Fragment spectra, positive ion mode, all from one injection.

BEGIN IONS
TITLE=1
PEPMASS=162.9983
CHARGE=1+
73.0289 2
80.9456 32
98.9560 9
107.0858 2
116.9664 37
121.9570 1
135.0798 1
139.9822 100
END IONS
Likely inorganic or metal-containing ion. tR 527 s.

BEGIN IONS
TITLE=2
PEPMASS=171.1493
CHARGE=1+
72.0450 88 C3H6NO+ (loss of C6H13N)
83.0861 24 C6H11+ (loss of C3H8N2O)
89.0714 100 C3H9N2O+ (loss of C6H10)
89.9404 19
100.1124 13 C6H14N+ (loss of C3H5NO)
107.9510 14
125.9611 16
130.9667 21
148.9771 69
171.1493 92 precursor
END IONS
[M+H]+ of C9H18N2O; a weak lead is 3-Cyclohexyl-1,1-dimethylurea, CN(C)C(=O)NC1CCCCC1 or something close to it. tR 528 s.
Candidates for C9H18N2O [M+H]+, with the chance of each: 0.48 3-Cyclohexyl-1,1-dimethylurea, CN(C)C(=O)NC1CCCCC1; 0.52 none of these

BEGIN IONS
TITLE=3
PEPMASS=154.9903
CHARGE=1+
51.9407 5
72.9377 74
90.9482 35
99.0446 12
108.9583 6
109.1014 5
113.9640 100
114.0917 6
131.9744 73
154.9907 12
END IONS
Likely inorganic or metal-containing ion. tR 543 s.

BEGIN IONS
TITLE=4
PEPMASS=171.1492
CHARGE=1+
72.0450 87 C3H6NO+ (loss of C6H13N)
83.0860 23 C6H11+ (loss of C3H8N2O)
89.0714 100 C3H9N2O+ (loss of C6H10)
89.9405 13
100.1123 10 C6H14N+ (loss of C3H5NO)
107.9509 11
130.9665 19
142.1457 10
148.9770 51
171.1492 97 precursor
END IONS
C9H19N2O+; most likely C9H18N2O as [M+H]+. No structure assigned. tR 544 s.
Candidates for C9H18N2O [M+H]+, with the chance of each: 0.25 3-Cyclohexyl-1,1-dimethylurea, CN(C)C(=O)NC1CCCCC1; 0.75 none of these

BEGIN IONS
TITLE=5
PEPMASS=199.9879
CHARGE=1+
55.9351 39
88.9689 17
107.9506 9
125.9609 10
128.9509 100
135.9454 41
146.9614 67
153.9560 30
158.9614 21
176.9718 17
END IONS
Likely inorganic or metal-containing ion. tR 525 s.

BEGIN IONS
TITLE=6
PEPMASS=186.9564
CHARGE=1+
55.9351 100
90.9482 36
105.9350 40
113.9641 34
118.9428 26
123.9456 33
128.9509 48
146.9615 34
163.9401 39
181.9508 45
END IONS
Likely inorganic or metal-containing ion. tR 523 s.

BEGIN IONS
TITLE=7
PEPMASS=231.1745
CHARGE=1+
105.0700 15 C8H9+ (loss of C8H14O)
119.0854 14 C9H11+ (loss of C7H12O)
133.1013 12 C10H13+ (loss of C6H10O)
147.0805 26 C10H11O+ (loss of C6H12)
147.1162 11
157.1009 10 C12H13+ (loss of C4H10O)
171.1170 15 C13H15+ (loss of C3H8O)
187.1476 10
213.1633 35
231.1745 100 precursor
END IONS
The ion is C16H23O+. tR 526 s.

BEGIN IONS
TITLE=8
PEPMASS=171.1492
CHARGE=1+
55.0550 12 C4H7+ (loss of C5H12N2O)
72.0450 88 C3H6NO+ (loss of C6H13N)
83.0861 26 C6H11+ (loss of C3H8N2O)
89.0714 100 C3H9N2O+ (loss of C6H10)
89.9403 22
107.9508 17
125.9610 15
130.9664 27
148.9771 67
171.1493 90 precursor
END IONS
Tentatively 3-Cyclohexyl-1,1-dimethylurea, CN(C)C(=O)NC1CCCCC1 (C9H18N2O, [M+H]+). tR 522 s.
Candidates for C9H18N2O [M+H]+, with the chance of each: 0.59 3-Cyclohexyl-1,1-dimethylurea, CN(C)C(=O)NC1CCCCC1; 0.41 none of these

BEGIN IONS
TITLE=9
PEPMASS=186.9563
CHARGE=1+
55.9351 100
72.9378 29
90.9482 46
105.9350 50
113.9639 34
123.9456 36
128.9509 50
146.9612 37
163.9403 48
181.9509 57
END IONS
Likely inorganic or metal-containing ion. tR 518 s.

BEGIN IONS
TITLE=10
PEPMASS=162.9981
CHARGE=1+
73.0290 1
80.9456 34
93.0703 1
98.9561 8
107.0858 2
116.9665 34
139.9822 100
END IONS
Likely inorganic or metal-containing ion. tR 533 s.

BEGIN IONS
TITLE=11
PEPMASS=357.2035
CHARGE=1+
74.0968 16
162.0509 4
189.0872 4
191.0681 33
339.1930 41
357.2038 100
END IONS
Best ion formula, uncertain: C20H30NaO4+. tR 540 s.

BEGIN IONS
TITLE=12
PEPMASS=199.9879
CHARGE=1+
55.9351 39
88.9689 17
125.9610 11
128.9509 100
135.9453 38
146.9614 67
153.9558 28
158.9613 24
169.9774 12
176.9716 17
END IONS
Likely inorganic or metal-containing ion. tR 542 s.

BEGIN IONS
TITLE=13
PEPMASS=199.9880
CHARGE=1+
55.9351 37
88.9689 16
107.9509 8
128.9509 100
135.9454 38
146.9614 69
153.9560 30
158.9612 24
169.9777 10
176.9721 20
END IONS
Likely inorganic or metal-containing ion. tR 536 s.

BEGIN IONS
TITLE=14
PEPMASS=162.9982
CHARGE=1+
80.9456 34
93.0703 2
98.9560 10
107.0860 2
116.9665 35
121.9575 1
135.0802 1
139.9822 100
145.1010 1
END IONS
Likely inorganic or metal-containing ion. tR 522 s.

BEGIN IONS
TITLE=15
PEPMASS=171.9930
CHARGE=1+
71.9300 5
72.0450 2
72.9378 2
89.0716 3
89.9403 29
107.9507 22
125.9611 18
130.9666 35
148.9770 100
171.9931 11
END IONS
Likely inorganic or metal-containing ion. tR 536 s.

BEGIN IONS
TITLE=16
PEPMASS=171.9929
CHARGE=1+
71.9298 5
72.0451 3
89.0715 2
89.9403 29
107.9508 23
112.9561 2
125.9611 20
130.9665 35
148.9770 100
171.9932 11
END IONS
Likely inorganic or metal-containing ion. tR 531 s.

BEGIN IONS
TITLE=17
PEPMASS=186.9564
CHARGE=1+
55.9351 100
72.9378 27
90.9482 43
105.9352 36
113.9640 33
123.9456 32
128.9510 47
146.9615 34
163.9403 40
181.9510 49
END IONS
Likely inorganic or metal-containing ion. tR 535 s.

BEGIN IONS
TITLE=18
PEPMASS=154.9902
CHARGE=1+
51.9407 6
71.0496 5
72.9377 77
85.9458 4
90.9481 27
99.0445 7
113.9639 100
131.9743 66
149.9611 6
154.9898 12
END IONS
Likely inorganic or metal-containing ion. tR 530 s.

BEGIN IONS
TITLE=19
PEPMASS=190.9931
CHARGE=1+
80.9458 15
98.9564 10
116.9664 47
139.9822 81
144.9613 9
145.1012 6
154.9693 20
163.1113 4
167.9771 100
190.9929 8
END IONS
Likely inorganic or metal-containing ion. tR 535 s.

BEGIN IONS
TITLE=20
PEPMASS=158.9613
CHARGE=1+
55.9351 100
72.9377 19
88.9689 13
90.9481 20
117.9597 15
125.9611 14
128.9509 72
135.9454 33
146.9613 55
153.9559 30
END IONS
Likely inorganic or metal-containing ion. tR 532 s.

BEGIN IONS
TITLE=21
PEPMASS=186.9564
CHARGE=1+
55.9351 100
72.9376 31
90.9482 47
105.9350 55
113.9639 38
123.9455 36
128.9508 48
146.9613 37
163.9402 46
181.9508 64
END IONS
Likely inorganic or metal-containing ion. tR 529 s.

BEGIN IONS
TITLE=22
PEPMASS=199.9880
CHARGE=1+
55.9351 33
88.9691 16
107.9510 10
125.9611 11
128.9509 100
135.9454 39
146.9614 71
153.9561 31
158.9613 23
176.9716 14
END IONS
Likely inorganic or metal-containing ion. tR 520 s.

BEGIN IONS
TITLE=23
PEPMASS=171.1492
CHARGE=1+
72.0450 79 C3H6NO+ (loss of C6H13N)
83.0861 26 C6H11+ (loss of C3H8N2O)
89.0714 100 C3H9N2O+ (loss of C6H10)
89.9403 16
100.1126 12 C6H14N+ (loss of C3H5NO)
107.9507 13
125.9611 10
130.9665 18
148.9770 58
171.1493 91 precursor
END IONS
C9H19N2O+; most likely C9H18N2O as [M+H]+. No structure assigned. tR 539 s.
Candidates for C9H18N2O [M+H]+, with the chance of each: 0.25 3-Cyclohexyl-1,1-dimethylurea, CN(C)C(=O)NC1CCCCC1; 0.75 none of these

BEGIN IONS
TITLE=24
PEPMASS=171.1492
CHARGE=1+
72.0450 83 C3H6NO+ (loss of C6H13N)
83.0861 25 C6H11+ (loss of C3H8N2O)
89.0714 100 C3H9N2O+ (loss of C6H10)
89.9403 19
100.1123 12 C6H14N+ (loss of C3H5NO)
107.9508 17
125.9610 12
130.9664 23
148.9769 65
171.1491 88 precursor
END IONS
[M+H]+ of C9H18N2O; a weak lead is 3-Cyclohexyl-1,1-dimethylurea, CN(C)C(=O)NC1CCCCC1 or something close to it. tR 533 s.
Candidates for C9H18N2O [M+H]+, with the chance of each: 0.48 3-Cyclohexyl-1,1-dimethylurea, CN(C)C(=O)NC1CCCCC1; 0.52 none of these

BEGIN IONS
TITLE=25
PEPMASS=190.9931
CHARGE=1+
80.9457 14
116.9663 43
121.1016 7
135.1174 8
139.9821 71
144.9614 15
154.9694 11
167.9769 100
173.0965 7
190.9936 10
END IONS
Likely inorganic or metal-containing ion. tR 544 s.

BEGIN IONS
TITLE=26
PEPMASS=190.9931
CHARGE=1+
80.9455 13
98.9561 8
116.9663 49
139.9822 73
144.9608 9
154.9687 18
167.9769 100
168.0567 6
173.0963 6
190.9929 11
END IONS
Likely inorganic or metal-containing ion. tR 524 s.

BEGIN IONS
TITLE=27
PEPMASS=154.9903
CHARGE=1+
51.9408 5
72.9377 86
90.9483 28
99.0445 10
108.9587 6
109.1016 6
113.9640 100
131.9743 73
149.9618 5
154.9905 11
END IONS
Likely inorganic or metal-containing ion. tR 536 s.

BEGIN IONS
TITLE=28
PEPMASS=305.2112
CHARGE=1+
57.0340 32 C3H5O+
79.0547 43 C6H7+
91.0547 58 C7H7+
93.0705 36 C7H9+
105.0702 100 C8H9+
131.0859 36 C10H11+ (loss of C9H18O3)
133.1010 36 C10H13+ (loss of C9H16O3)
147.1165 58 C11H15+ (loss of C8H14O3)
213.1632 34
305.2104 52 precursor
END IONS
A weak lead: MG 16:4, C19H30O4, [M+H-H2O]+. tR 520 s.

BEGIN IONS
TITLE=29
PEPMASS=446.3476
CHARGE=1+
57.0705 9 C4H9+
58.0658 11 C3H8N+
60.0813 10 C3H10N+
81.0704 6 C6H9+
85.0289 24 C4H5O2+
95.0857 7 C7H11+
100.1124 7 C6H14N+
144.1021 8 C7H14NO2+
236.1493 9 C10H22NO5+
446.3478 100 precursor
END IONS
Best ion formula, uncertain: C24H48NO6+. tR 534 s.

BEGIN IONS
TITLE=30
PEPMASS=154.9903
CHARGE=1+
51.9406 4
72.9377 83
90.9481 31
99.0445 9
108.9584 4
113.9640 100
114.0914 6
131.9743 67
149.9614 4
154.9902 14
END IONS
Likely inorganic or metal-containing ion. tR 525 s.

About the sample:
Source given for the study: environmental samples
Mass spectrometer: Q Exactive HF
Preparation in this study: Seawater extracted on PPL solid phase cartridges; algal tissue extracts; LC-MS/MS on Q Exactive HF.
This injection: material: algal tissue extract; setting: kelp forest site 1
Dataset: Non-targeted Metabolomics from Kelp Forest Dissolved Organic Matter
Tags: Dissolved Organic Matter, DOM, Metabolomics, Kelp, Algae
